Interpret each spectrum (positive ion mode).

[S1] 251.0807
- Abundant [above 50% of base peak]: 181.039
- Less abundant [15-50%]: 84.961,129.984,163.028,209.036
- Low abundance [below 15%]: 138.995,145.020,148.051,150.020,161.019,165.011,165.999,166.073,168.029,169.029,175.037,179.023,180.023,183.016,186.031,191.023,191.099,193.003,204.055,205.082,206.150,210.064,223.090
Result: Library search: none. No formula scored well. Neutral losses: C3H6 to 209.036. Elutes at 80 s.

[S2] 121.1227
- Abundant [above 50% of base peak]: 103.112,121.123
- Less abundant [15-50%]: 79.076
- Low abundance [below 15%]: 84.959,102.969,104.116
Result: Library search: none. No formula scored well. Neutral losses: H2O to 103.112, C3H6 to 79.076. Fragments with one fitting formula: 103.112 C6H15O+. Elutes at 81 s.

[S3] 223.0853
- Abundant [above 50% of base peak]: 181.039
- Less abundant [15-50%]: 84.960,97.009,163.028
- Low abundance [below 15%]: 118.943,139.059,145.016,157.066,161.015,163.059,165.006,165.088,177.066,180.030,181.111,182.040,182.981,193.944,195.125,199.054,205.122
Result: Likely metal adduct ion. Estimated probability 0.83. Elutes at 81 s.

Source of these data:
Mass spectrometer: maXis
Study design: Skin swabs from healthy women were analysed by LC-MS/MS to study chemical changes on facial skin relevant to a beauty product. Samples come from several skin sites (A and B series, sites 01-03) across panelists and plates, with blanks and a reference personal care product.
Method: C18 reverse phase, ESI positive, maXis
Run type: blank
Dataset: Shiseido skin samples
Keywords: skin, beauty products
